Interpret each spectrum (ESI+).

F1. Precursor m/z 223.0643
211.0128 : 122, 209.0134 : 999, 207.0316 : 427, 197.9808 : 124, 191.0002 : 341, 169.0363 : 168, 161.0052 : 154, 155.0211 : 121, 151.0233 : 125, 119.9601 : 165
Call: Reads as iron adduct ion (FeC8H18NONa+). A better scan would help confirm this. It comes off at 241 s.

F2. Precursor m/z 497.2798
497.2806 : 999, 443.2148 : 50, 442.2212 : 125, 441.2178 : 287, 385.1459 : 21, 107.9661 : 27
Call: [M+H]+ of C24H40N4O5S; best candidate, uncertain: Cc1c(C)c(S(=O)(=O)NC(N)=NCCCC(N)C(=O)OC(C)(C)C)c(C)c2c1OC(C)(C)CC2. A better scan would help confirm this. It comes off at 340 s.
Peak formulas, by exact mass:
- 441.2178: C20H33N4O5S+ loss of C4H8
- 497.2806: precursor
Ranked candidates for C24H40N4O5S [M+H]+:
- Cc1c(C)c(S(=O)(=O)NC(N)=NCCCC(N)C(=O)OC(C)(C)C)c(C)c2c1OC(C)(C)CC2: 62%
- other: 38%

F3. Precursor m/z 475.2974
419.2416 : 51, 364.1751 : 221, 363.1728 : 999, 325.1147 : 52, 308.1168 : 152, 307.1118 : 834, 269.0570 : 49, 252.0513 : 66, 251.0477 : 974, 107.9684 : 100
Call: C28H44O4P+; most likely C28H43O4P as [M+H]+. No structure assigned. Likely class: Organic phosphoric acids and derivatives. It comes off at 303 s.
Peak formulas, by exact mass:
- 251.0477: C12H12O4P+
- 307.1118: C16H20O4P+
- 363.1728: C20H28O4P+
Ranked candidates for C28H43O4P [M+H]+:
- bis(2,4-ditert-butylphenyl) hydrogen phosphate, CC(C)(C)c1ccc(OP(=O)(O)Oc2ccc(C(C)(C)C)cc2C(C)(C)C)c(C(C)(C)C)c1: 30%
- bis(2,6-ditert-butylphenyl) hydrogen phosphate, CC(C)(C)c1cccc(C(C)(C)C)c1OP(=O)(O)Oc1c(C(C)(C)C)cccc1C(C)(C)C: 7%
- CC(C)(C)CC(C)(C)c1ccc(OP(=O)(O)Oc2ccc(C(C)(C)CC(C)(C)C)cc2)cc1: 4%
- bis(3,5-ditert-butylphenyl) hydrogen phosphate, CC(C)(C)c1cc(OP(=O)(O)Oc2cc(C(C)(C)C)cc(C(C)(C)C)c2)cc(C(C)(C)C)c1: 3%
- other: 56%

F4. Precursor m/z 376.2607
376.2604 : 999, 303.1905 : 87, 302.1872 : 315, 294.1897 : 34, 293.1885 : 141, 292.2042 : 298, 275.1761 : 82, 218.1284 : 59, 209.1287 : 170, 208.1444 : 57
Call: [M+H]+ of C21H33N3O3, probably CC(C)(C)C(=O)Nc1cc(NC(=O)C(C)(C)C)cc(NC(=O)C(C)(C)C)c1. Likely class: Benzene and substituted derivatives. It comes off at 263 s.
Peak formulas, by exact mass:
- 208.1444: C11H18N3O+
- 209.1287: C11H17N2O2+
- 218.1284: C12H16N3O+
- 275.1761: C16H23N2O2+
- 293.1885: C19H23N3+•
- 302.1872: C17H24N3O2+ loss of C4H10O
- 376.2604: precursor
Ranked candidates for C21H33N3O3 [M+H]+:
- CC(C)(C)C(=O)Nc1cc(NC(=O)C(C)(C)C)cc(NC(=O)C(C)(C)C)c1: 70%
- other: 30%

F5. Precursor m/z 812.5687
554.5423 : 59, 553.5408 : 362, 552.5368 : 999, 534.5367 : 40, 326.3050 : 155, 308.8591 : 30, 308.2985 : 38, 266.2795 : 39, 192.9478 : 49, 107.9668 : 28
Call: C41H83NO12P+; most likely C41H82NO12P as [M+H]+. No structure assigned. It comes off at 367 s.
Peak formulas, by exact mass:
- 326.3050: C20H40NO2+
- 552.5368: C35H70NO3+

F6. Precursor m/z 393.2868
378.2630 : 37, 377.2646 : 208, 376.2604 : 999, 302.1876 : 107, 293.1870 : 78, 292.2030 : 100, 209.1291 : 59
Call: [M+NH4]+ of C21H33N3O3; best candidate, uncertain: CC(C)(C)C(=O)Nc1cc(NC(=O)C(C)(C)C)cc(NC(=O)C(C)(C)C)c1. Likely class: Benzene and substituted derivatives. It comes off at 264 s.
Peak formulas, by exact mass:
- 209.1291: C11H17N2O2+
- 292.2030: C16H26N3O2+
- 293.1870: C16H25N2O3+
- 302.1876: C19H26O3+•
- 376.2604: C21H34N3O3+ loss of NH3
Ranked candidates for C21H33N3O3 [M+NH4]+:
- CC(C)(C)C(=O)Nc1cc(NC(=O)C(C)(C)C)cc(NC(=O)C(C)(C)C)c1: 67%
- N-[3,5-bis(2-methylbutanoylamino)phenyl]-2-methylbutanamide, CCC(C)C(=O)Nc1cc(NC(=O)C(C)CC)cc(NC(=O)C(C)CC)c1: 5%
- other: 28%

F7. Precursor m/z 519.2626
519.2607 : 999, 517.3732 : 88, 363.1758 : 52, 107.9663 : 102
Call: Best ion formula, uncertain: C24H40N4NaO5S+. This ion alone may not settle the call. It comes off at 337 s.

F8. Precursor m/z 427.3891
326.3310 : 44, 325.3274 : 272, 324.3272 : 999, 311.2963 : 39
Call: [M+H]+ of C25H50N2O3; a weak lead is carboxymethyl-dimethyl-[3-(octadecanoylamino)propyl]azanium, CCCCCCCCCCCCCCCCCC(=O)NCCC[N+](C)(C)CC(=O)[O-] or something close to it. It comes off at 325 s.
Peak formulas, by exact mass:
- 324.3272: C21H42NO+
Ranked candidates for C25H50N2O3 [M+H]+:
- carboxymethyl-dimethyl-[3-(octadecanoylamino)propyl]azanium, CCCCCCCCCCCCCCCCCC(=O)NCCC[N+](C)(C)CC(=O)[O-]: 69%
- CC(C)CCCCCCCCCCCCCCC(=O)NCCC[N+](C)(C)CC(=O)[O-]: 6%
- other: 25%

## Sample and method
Organism: Bacteroides vulgatus
MS platform: impact HD
Sample metadata: extract: methanol-water (1:1); setting: anaerobic; time: 48 h; material: bacterial culture; strain: ATCC 8482; treatment: no compound mix (control); medium: diluted BHI
Project: Human Gut Bacteria Pilot Biotransformation 48h
